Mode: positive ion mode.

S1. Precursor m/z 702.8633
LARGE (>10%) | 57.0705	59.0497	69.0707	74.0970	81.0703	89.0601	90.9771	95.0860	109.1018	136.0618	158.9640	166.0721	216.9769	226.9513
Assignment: By mass alone: 166.0721 C6H8N5O+, 109.1018 C8H13+, 95.0860 C7H11+, 89.0601 C4H9O2+, 81.0703 C6H9+. Possible markers: 89.0601 (polyethylene glycol unit). RT = 13.5 min

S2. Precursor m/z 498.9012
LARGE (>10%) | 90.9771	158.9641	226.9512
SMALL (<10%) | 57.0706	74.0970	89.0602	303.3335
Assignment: Probably not a sample metabolite as such: salt cluster ion, C7H3O10F6Na6+. Estimated probability 0.96. RT = 13.5 min

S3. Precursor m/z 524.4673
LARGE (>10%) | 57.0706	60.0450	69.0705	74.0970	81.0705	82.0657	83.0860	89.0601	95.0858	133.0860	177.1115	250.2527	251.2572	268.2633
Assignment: Probably Cer 32:2;O3, C32H61NO4, as [M+H]+. Estimated probability 0.78. RT = 13.5 min.
Peak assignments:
- 268.2633 = C17H34NO+
- 250.2527 = C17H32N+
- 95.0858 = C7H11+
- 83.0860 = C6H11+
- 82.0657 = C5H8N+
- 81.0705 = C6H9+
- 74.0970 = C4H12N+
- 69.0705 = C5H9+
- 60.0450 = C2H6NO+
- 57.0706 = C4H9+

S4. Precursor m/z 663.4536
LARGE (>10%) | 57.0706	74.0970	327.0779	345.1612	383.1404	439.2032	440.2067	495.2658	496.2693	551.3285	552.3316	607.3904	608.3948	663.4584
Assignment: Likely Tris(2,4-di-tert-butylphenyl)phosphate, CC(C)(C)c1ccc(OP(=O)(Oc2ccc(C(C)(C)C)cc2C(C)(C)C)Oc2ccc(C(C)(C)C)cc2C(C)(C)C)c(C(C)(C)C)c1 (C42H63O4P, [M+H]+). Class: Organic phosphoric acids and derivatives. Estimated probability 0.81. RT = 13.5 min.
Peak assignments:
- 663.4584 = C42H64O4P+ precursor
- 607.3904 = C38H56O4P+ (loss of C4H8)
- 551.3285 = C34H48O4P+
- 495.2658 = C30H40O4P+
- 439.2032 = C26H32O4P+
- 383.1404 = C22H24O4P+
- 345.1612 = C20H26O3P+
- 327.0779 = C18H16O4P+
- 57.0706 = C4H9+
Structure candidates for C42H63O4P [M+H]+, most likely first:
- Tris(2,4-di-tert-butylphenyl)phosphate, CC(C)(C)c1ccc(OP(=O)(Oc2ccc(C(C)(C)C)cc2C(C)(C)C)Oc2ccc(C(C)(C)C)cc2C(C)(C)C)c(C(C)(C)C)c1 81%
- other 19%

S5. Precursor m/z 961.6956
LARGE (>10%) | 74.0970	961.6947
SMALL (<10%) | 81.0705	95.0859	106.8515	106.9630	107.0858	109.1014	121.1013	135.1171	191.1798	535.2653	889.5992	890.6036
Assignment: By mass alone: 109.1014 C8H13+, 107.0858 C8H11+, 95.0859 C7H11+. RT = 13.5 min

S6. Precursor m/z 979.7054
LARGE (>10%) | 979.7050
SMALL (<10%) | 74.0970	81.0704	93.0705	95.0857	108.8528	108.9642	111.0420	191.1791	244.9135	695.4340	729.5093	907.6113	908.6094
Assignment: By mass alone: 95.0857 C7H11+, 93.0705 C7H9+, 81.0704 C6H9+. RT = 13.5 min

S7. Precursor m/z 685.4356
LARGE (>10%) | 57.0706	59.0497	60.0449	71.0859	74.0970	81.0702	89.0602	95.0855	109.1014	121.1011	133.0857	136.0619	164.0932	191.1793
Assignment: Best ion formula, uncertain: C42H63NaO4P+. This ion alone may not settle the call. Estimated probability 0.86. RT = 13.5 min.
Peak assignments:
- 191.1793 = C14H23+
- 109.1014 = C8H13+
- 95.0855 = C7H11+
- 81.0702 = C6H9+
- 71.0859 = C5H11+
- 59.0497 = C3H7O+
- 57.0706 = C4H9+

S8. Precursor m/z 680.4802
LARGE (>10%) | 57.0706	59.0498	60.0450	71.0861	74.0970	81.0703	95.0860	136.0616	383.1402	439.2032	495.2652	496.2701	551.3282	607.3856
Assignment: Best ion formula, uncertain: C42H67NO4P+. Estimated probability 0.68. RT = 13.5 min.
Peak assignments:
- 551.3282 = C34H48O4P+
- 495.2652 = C30H40O4P+
- 439.2032 = C26H32O4P+
- 383.1402 = C22H24O4P+
- 95.0860 = C7H11+
- 81.0703 = C6H9+
- 71.0861 = C5H11+
- 59.0498 = C3H7O+
- 57.0706 = C4H9+

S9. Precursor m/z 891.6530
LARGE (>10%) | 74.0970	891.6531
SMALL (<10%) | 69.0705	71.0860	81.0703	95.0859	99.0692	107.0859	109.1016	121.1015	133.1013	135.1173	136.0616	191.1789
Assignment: Best ion formula, uncertain: C50H92NaO11+. This ion alone may not settle the call. Estimated probability 0.81. RT = 13.5 min.
Peak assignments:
- 891.6531 = C50H92NaO11+ precursor
- 191.1789 = C14H23+
- 109.1016 = C8H13+
- 107.0859 = C8H11+
- 95.0859 = C7H11+
- 81.0703 = C6H9+
- 71.0860 = C5H11+
- 69.0705 = C5H9+

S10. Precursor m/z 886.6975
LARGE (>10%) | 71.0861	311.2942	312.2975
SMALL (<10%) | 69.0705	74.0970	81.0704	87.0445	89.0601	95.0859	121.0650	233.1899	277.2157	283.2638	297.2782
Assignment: Tentatively CCCCCCCCCCCCCCCCCC(=O)OCCOCCOCCOCCOCCOCCOCCOCCOCCOc1ccc(CCCCCCCC)cc1 or a related isomer (C50H92O11, [M+NH4]+). Estimated probability 0.51. RT = 13.5 min.
Peak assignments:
- 311.2942 = C20H39O2+
- 297.2782 = C19H37O2+
- 283.2638 = C18H35O2+
- 277.2157 = C18H29O2+
- 233.1899 = C16H25O+
- 121.0650 = C8H9O+
- 95.0859 = C7H11+
- 71.0861 = C5H11+
Structure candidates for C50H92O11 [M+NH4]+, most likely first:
- CCCCCCCCCCCCCCCCCC(=O)OCCOCCOCCOCCOCCOCCOCCOCCOCCOc1ccc(CCCCCCCC)cc1 42%
- other 58%

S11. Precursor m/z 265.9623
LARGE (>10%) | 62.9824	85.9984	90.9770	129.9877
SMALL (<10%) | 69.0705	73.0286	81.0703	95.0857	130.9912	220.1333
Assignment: Likely inorganic or metal-containing ion. Estimated probability 0.80. RT = 13.5 min

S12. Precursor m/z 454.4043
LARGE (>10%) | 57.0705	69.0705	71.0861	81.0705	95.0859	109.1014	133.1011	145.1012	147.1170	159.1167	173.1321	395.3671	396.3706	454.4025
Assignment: By mass alone: 109.1014 C8H13+, 95.0859 C7H11+. RT = 13.5 min

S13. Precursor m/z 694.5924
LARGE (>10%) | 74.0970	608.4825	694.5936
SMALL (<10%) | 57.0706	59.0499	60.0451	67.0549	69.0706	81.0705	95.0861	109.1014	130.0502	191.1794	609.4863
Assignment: By mass alone: 130.0502 C5H8NO3+, 109.1014 C8H13+. RT = 13.5 min

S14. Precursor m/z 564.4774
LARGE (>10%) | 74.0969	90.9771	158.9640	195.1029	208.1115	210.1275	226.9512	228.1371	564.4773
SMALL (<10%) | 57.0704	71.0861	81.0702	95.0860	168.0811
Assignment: By mass alone: 168.0811 C12H10N+, 95.0860 C7H11+, 81.0702 C6H9+, 74.0969 C4H12N+, 71.0861 C5H11+, 57.0704 C4H9+. RT = 13.5 min

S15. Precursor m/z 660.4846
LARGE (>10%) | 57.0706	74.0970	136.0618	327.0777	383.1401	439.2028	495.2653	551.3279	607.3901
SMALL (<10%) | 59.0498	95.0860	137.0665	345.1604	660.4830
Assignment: By mass alone: 74.0970 C4H12N+. RT = 13.5 min

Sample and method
Source given for the study: environmental samples
Mass spectrometer: Q Exactive HF
Study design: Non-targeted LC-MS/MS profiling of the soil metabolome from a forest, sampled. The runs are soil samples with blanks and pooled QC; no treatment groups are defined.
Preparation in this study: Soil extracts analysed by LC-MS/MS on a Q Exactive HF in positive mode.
Setting: forest
Material: forest soil
Method: positive mode LC-MS/MS, Q Exactive HF
Study: Tuebingen Forest Soil Meta-Metabolome
Keywords: Soil, Meta-Metabolome
Repository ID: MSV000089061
